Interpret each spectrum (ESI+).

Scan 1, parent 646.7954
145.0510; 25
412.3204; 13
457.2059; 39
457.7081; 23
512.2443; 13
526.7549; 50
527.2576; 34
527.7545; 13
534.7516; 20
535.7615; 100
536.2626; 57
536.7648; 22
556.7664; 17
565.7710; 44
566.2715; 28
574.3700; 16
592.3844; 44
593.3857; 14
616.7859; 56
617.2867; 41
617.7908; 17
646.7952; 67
Mass differences fit CH2O to 616.7859. RT = 4.0 min

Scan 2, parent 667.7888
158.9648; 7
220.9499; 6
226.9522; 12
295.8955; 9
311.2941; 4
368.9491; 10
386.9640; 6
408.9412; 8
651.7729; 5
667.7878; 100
Likely inorganic or metal-containing ion. RT = 11.6 min

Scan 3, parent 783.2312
627.1727; 5
645.1948; 7
663.1878; 14 (C29H36NaO16+)
693.1997; 6 (C30H38NaO17+)
747.2109; 5
765.2213; 32 (C33H42NaO19+)
766.2239; 8
783.2321; 100 (C33H44NaO20+ precursor)
Tentative composition C33H44NaO20+. Another ion of the same compound would help confirm this. RT = 3.4 min

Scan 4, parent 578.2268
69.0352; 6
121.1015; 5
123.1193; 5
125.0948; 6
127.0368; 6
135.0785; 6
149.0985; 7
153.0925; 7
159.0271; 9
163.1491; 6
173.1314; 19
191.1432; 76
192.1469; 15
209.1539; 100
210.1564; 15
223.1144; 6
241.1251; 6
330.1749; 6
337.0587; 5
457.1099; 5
Low-mass fragments fit 163.1491 C12H19+, 153.0925 C9H13O2+, 121.1015 C9H13+. RT = 3.4 min

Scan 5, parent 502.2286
107.0879; 7
125.0606; 11 (C7H9O2+)
127.0387; 4 (C6H7O3+)
135.0816; 100 (C9H11O+)
136.0834; 12
142.0874; 31 (C7H12NO2+)
160.0969; 21 (C7H14NO3+)
163.0759; 68 (C10H11O2+)
164.0788; 14
181.0863; 11 (C10H13O3+)
311.0935; 8
325.1295; 23 (C16H21O7+)
326.1364; 4
343.1401; 13 (C16H23O8+)
502.2255; 7 (C23H36NO11+ precursor)
Tentative composition C23H36NO11+. RT = 3.5 min

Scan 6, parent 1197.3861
341.1020; 17 (C19H17O6+)
383.1129; 28 (C21H19O7+)
395.1139; 20 (C22H19O7+)
407.1137; 20 (C23H19O7+)
425.1240; 20 (C23H21O8+)
431.1346; 45 (C22H23O9+)
443.1347; 21 (C23H23O9+)
449.1231; 18 (C25H21O8+)
461.1439; 92 (C23H25O10+)
462.1465; 20
467.1370; 17 (C25H23O9+)
479.1489; 22 (C30H23O6+)
485.1458; 42 (C25H25O10+)
497.1444; 21 (C26H25O10+)
509.1454; 19 (C27H25O10+)
527.1537; 31
545.1648; 48
546.1699; 16
563.1751; 100
564.1821; 31
581.1859; 27
599.1981; 28
Ion formula C54H69O30+; adduct and structure open. Class: Linear 1,3-diarylpropanoids. RT = 3.8 min.
Chance of each structure for C27H34O15 [2M+H]+: Phloretin + C-Hex, C-Hex, O=C(CCc1ccc(O)cc1)c1c(O)c(C2OC(CO)C(O)C(O)C2O)c(O)c(C2OC(CO)C(O)C(O)C2O)c1O: 30%; O=C(CCc1ccc(O)c(C2OC(CO)C(O)C(O)C2O)c1C1OC(CO)C(O)C(O)C1O)c1c(O)cc(O)cc1O: 5%; O=C(CCc1cccc(O)c1)c1c(O)c(C2OC(CO)C(O)C(O)C2O)c(O)c(C2OC(CO)C(O)C(O)C2O)c1O (in silico): 5%; O=C(CCc1cc(C2OC(CO)C(O)C(O)C2O)c(O)c(C2OC(CO)C(O)C(O)C2O)c1)c1c(O)cc(O)cc1O: 4%; not listed: 56%

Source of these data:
Source given for the study: food metagenome
Instrument: maXis
Material: tomato
Method: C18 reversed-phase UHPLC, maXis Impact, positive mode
Extract: ethanol
Data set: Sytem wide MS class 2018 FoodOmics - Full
